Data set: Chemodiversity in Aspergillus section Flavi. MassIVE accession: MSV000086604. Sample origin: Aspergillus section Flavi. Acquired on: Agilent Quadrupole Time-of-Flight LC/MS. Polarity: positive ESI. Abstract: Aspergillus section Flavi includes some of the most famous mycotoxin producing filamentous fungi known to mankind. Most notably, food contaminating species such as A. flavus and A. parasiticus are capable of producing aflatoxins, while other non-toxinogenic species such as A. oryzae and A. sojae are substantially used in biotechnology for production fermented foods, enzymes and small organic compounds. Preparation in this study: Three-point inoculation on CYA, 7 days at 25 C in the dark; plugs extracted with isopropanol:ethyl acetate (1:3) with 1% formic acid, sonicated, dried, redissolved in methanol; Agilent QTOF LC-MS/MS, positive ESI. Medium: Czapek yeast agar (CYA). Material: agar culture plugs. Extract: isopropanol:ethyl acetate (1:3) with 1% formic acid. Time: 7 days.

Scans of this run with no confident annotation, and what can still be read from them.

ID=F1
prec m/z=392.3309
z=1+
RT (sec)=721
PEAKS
55.054 26 "C4H7+"
57.069 15 "C4H9+"
69.069 62 "C5H9+"
81.070 15 "C6H9+"
83.085 14 "C6H11+"
158.096 15 "C11H12N+"
172.112 100 "C12H14N+"
224.143 12 "C16H18N+"
252.174 27 "C18H22N+"
392.331 25 "precursor"
Interpretation: Tentative composition C28H42N+. Confidence 0.56.
Structure candidates for C28H41N [M+H]+, most likely first: 0.17 CC(C)C(C)C=CC(C)C1CCC2C3=C(CCC21C)C1(C)CCC(=N)C=C1C=C3 (in silico) | 0.83 other

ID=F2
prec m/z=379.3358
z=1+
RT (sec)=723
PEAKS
41.038 23 "C3H5+"
55.054 22 "C4H7+"
57.070 19 "C4H9+"
69.070 100 "C5H9+"
81.070 14 "C6H9+"
83.085 20 "C6H11+"
93.070 11 "C7H9+"
107.085 12 "C8H11+"
131.086 11 "C10H11+"
159.117 10 "C12H15+"
Interpretation: Ion formula C28H43+; adduct and structure open. Class: Steroids and steroid derivatives. This scan alone may not settle the call. Confidence 0.98.
Structure candidates, most likely first: 0.23 Ergosterol, CC(C)C(C)C=CC(C)C1CCC2C3=CC=C4CC(O)CCC4(C)C3CCC21C as [M+H-H2O]+ | 0.07 CC(C)C(C)C=CC(C)C1CCC2C3C(O)C=C4CC(O)CCC4(C)C3CCC12C as [M+H-2H2O]+ | 0.04 CC1=C(C=CC2=CCCC3(C)C2CCC3C(C)C=CC(C)C(C)C)CC(O)CC1 as [M+H-H2O]+ | 0.03 ergosta-7,22-diene-3beta,6beta-diol, CC(C)C(C)C=CC(C)C1CCC2C3=CC(O)C4CC(O)CCC4(C)C3CCC21C as [M+H-2H2O]+ | 0.63 other

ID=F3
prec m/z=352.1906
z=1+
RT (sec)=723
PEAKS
67.054 15 "C5H7+"
81.070 18 "C6H9+"
170.060 17 "C11H8NO+"
171.067 21 "C11H9NO+•"
198.055 39 "C12H8NO2+"
199.063 54 "C12H9NO2+•"
200.070 22 "C12H10NO2+"
212.070 45 "C13H10NO2+"
216.066 100 "C12H10NO3+"
224.071 14 "C14H10NO2+"
Interpretation: Tentative composition C22H26NO3+. Confidence 0.81.

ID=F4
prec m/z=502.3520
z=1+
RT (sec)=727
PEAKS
69.070 54 "C5H9+"
76.039 76 "C2H6NO2+"
83.084 100
159.115 82
187.147 65 "C14H19+"
269.188 65 "C19H25O+"
285.185 63 "C19H25O2+"
287.235 57 "C20H31O+"
339.334 68
365.314 61
Interpretation: Tentative composition C30H48NO5+. Confidence 0.80.

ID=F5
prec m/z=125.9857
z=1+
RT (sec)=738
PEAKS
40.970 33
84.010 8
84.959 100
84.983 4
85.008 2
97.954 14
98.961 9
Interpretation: Likely inorganic or metal-containing ion. This scan alone may not settle the call. Confidence 0.74.

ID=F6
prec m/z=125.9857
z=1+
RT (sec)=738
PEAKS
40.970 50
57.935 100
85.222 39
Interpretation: Likely inorganic or metal-containing ion. Confidence 0.80.

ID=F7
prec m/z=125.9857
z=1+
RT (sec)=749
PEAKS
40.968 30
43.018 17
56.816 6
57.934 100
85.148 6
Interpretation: Likely inorganic or metal-containing ion. This scan alone may not settle the call. Confidence 0.65.

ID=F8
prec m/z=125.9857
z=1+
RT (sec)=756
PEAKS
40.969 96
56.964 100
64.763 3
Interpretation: Likely inorganic or metal-containing ion. This scan alone may not settle the call. Confidence 0.57.

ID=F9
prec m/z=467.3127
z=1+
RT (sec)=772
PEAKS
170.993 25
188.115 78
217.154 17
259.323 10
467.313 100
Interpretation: Tentative composition C28H44NaO4+. Another ion of the same compound would help confirm this. Much of the strong signal is not assigned to this ion.

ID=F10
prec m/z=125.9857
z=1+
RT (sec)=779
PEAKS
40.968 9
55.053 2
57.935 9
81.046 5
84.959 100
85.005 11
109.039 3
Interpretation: Likely inorganic or metal-containing ion. This scan alone may not settle the call. Confidence 0.78.

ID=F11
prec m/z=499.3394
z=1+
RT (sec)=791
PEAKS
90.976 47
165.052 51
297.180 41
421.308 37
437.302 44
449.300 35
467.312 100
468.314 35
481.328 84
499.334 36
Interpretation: Tentative composition C31H47O5+. Much of the strong signal is not assigned to this ion.

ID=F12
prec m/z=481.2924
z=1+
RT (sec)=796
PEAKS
57.070 75 "C4H9+"
58.959 53
69.070 58 "C5H9+"
75.056 24
111.042 50 "C4H8NaO2+"
150.064 48
186.090 88
355.225 100
355.728 48
481.289 43 "precursor"
Interpretation: C28H42NaO5+; most likely C28H42O5 as [M+Na]+. No structure assigned. This scan alone may not settle the call. Confidence 0.71.
Structure candidates for C28H42O5 [M+Na]+, most likely first: 0.26 Chaxine B, CC(C)C(C)C=CC(C)C1CCC2C(=CC(=O)OC3(C)CCC(O)CC3=O)C(=O)CCC21C | 0.74 other

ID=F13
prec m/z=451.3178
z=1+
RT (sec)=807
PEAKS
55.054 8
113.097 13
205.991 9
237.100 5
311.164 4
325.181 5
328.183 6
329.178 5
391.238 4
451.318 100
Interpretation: Tentative composition C28H44NaO3+. Another ion of the same compound would help confirm this.

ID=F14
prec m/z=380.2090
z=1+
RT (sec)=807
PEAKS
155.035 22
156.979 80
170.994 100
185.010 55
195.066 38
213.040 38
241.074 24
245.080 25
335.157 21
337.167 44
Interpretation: Reads as iron adduct ion (FeC16H38NO5+). This scan alone may not settle the call. Confidence 0.80.

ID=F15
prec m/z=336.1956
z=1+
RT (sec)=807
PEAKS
55.052 8
81.070 22 "C6H9+"
91.054 15 "C7H7+"
92.050 7 "C6H6N+"
196.075 8 "C13H10NO+"
200.070 100 "C12H10NO2+"
212.071 13 "C13H10NO2+"
214.086 40 "C13H12NO2+"
217.088 13 "C16H11N+•"
224.069 9 "C14H10NO2+"
Interpretation: C22H26NO2+; most likely C22H25NO2 as [M+H]+. No structure assigned. Confidence 0.89.
Structure candidates for C22H25NO2 [M+H]+, most likely first: 0.33 CC=CC1Oc2c(-c3ccccc3)c[nH]c(=O)c2C2C(C)CCCC12 | 0.13 CC1CCCC2C=CC(C)C3(C(=O)NC=C(c4ccccc4)C3=O)C12 | 0.03 CC=CC1Oc2c(-c3ccccc3)c[nH]c(=O)c2C2CC(C)CCC12 | 0.03 C=C1CC(C)CC2(C)C(C)Oc3c(-c4ccccc4)c[nH]c(=O)c3C12 (in silico) | 0.48 other

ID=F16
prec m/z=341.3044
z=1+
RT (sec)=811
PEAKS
43.054 34 "C3H7+"
57.033 30 "C3H5O+"
57.069 100 "C4H9+"
69.067 8
71.085 44 "C5H11+"
81.069 15
83.084 17
85.100 27 "C6H13+"
109.102 16 "C8H13+"
341.305 18 "precursor"
Interpretation: C21H41O3+; most likely C21H40O3 as [M+H]+. No structure assigned. Confidence 0.71.
Structure candidates for C21H40O3 [M+H]+, most likely first: 0.33 Glycidyl stearate, CCCCCCCCCCCCCCCCCC(=O)OCC1CO1 | 0.04 oxiran-2-ylmethyl 16-methylheptadecanoate, CC(C)CCCCCCCCCCCCCCC(=O)OCC1CO1 | 0.04 oxiran-2-ylmethyl 2-octyldecanoate, CCCCCCCCC(CCCCCCCC)C(=O)OCC1CO1 | 0.59 other

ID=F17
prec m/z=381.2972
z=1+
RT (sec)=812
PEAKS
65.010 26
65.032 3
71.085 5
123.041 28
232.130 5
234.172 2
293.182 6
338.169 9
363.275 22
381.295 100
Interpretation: Ion formula C21H42NaO4+; adduct and structure open. Another ion of the same compound would help confirm this.

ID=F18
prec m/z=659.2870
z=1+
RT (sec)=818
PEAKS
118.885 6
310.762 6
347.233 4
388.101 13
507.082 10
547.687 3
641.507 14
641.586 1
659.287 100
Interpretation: Tentative composition C33H50NaO8P2+. Another ion of the same compound would help confirm this.

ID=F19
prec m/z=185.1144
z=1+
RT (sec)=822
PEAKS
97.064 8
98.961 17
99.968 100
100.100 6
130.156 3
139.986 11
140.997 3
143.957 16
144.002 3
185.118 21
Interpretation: Likely inorganic or metal-containing ion. Confidence 0.80.

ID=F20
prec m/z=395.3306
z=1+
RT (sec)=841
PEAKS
55.054 14 "C4H7+"
57.070 26 "C4H9+"
69.069 100 "C5H9+"
81.069 22 "C6H9+"
91.054 12 "C7H7+"
95.085 15 "C7H11+"
123.117 13 "C9H15+"
169.100 15 "C13H13+"
182.108 15 "C14H14+•"
183.116 15 "C14H15+"
Interpretation: C28H43O+; most likely C28H42O as [M+H]+. No structure assigned. Confidence 0.77.
Structure candidates, most likely first: 0.30 CC(C)C(C)C=CC(C)C1CC=C2C3=C(CCC21C)C1(C)CCC(O)CC1=CC3 as [M+H]+ | 0.08 Cc1c2c(cc3c1CCC1(C)C3CCC1C(C)C=CC(C)C(C)C)CC(O)CC2 as [M+H]+ | 0.05 Cerevisterol, CC(C)C(C)C=CC(C)C1CCC2C3=CC(O)C4(O)CC(O)CCC4(C)C3CCC21C as [M+H-2H2O]+ | 0.57 other

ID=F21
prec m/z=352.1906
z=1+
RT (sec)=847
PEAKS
67.054 16 "C5H7+"
81.070 24 "C6H9+"
95.085 15 "C7H11+"
115.054 20 "C9H7+"
171.067 31 "C11H9NO+•"
198.055 43 "C12H8NO2+"
199.063 59 "C12H9NO2+•"
200.070 30 "C12H10NO2+"
212.070 30 "C13H10NO2+"
216.066 100 "C12H10NO3+"
Interpretation: Tentative composition C22H26NO3+. Confidence 0.81.

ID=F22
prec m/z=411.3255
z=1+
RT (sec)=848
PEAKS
109.065 7 "C7H9O+"
191.106 22 "C12H15O2+"
205.195 4 "C15H25+"
215.178 4 "C16H23+"
243.136 13 "C16H19O2+"
267.172 6
299.201 5 "C20H27O2+"
327.235 3
394.024 3
411.325 100 "precursor"
Interpretation: Tentative composition C28H43O2+. Confidence 0.84.
Structure candidates, most likely first: 0.25 beta-Tocotrienol, CC(C)=CCCC(C)=CCCC(C)=CCCC1(C)CCc2c(C)c(O)cc(C)c2O1 as [M+H]+ | 0.06 gamma-Tocotrienol, CC(C)=CCCC(C)=CCCC(C)=CCCC1(C)CCc2cc(O)c(C)c(C)c2O1 as [M+H]+ | 0.05 CC(C)=CCCC(C)=CCCC(C)=CCCC1(C)CCc2c(cc(C)c(O)c2C)O1 as [M+H]+ | 0.04 3beta,5alpha-dihydroxyergosta-7,22-dien-6-one, CC(C)C(C)C=CC(C)C1CCC2C3=CC(=O)C4(O)CC(O)CCC4(C)C3CCC21C as [M+H-H2O]+ | 0.60 other

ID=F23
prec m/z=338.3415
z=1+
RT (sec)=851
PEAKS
55.054 40 "C4H7+"
57.069 50 "C4H9+"
69.070 81 "C5H9+"
71.085 41 "C5H11+"
95.085 100 "C7H11+"
97.101 86 "C7H13+"
111.080 46 "C7H11O+"
114.091 64 "C6H12NO+"
121.100 39 "C9H13+"
149.132 64 "C11H17+"
Interpretation: C22H44NO+; most likely C22H43NO as [M+H]+. No structure assigned. This scan alone may not settle the call. Confidence 0.90.

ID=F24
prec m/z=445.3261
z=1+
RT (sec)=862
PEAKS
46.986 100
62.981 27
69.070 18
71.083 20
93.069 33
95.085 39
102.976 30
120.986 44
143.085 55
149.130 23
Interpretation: Fragments with one fitting formula: 143.085 C11H11+, 95.085 C7H11+, 93.069 C7H9+, 69.070 C5H9+.

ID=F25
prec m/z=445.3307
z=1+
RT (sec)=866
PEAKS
57.070 23 "C4H9+"
69.069 51 "C5H9+"
120.986 22
125.132 16 "C9H17+"
189.090 22 "C12H13O2+"
219.207 23
239.180 16 "C18H23+"
285.186 18 "C19H25O2+"
343.262 100 "C23H35O2+"
445.327 39 "precursor"
Interpretation: Tentative composition C28H45O4+. Confidence 0.53.

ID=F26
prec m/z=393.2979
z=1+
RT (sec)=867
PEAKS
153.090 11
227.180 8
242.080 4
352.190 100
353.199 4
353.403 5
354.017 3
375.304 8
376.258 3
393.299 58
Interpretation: Tentative composition C24H41O4+. This scan alone may not settle the call. Much of the strong signal is not assigned to this ion.

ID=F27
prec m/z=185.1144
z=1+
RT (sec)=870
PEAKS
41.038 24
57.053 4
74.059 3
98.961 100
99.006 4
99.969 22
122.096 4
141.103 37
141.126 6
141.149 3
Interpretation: Likely inorganic or metal-containing ion. This scan alone may not settle the call. Confidence 0.78.

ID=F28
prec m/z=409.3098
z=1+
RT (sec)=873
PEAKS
57.069 60 "C4H9+"
69.070 100 "C5H9+"
107.086 30 "C8H11+"
109.100 18
121.102 18
189.090 17 "C12H13O2+"
229.123 36 "C15H17O2+"
285.184 34 "C19H25O2+"
339.230 19 "C23H31O2+ (loss of C5H10)"
409.309 28 "precursor"
Interpretation: Tentative composition C28H41O2+. Confidence 0.74.

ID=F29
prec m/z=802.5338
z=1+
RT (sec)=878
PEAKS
56.048 23
81.069 24 "C6H9+"
86.095 33 "C5H12N+"
146.982 100 "C2H5NaO4P+"
175.147 10 "C13H19+"
237.184 12 "C15H25O2+"
597.487 25
601.976 10
619.469 30
743.464 13 "C41H69NaO8P+ (loss of C3H9N)"
Interpretation: Probably PC 36:5, C44H78NO8P, as [M+Na]+. Confidence 0.88.

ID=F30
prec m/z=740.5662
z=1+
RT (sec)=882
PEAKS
57.070 26 "C4H9+"
69.069 29
109.101 32 "C8H13+"
262.252 63 "C18H32N+"
266.248 74 "C17H32NO+"
276.268 100 "C19H34N+"
280.260 26
362.302 26
524.485 25
542.487 21
Interpretation: A weak lead: HexCer 36:3;O3, C42H77NO9, [M+H]+. Confidence 0.57.
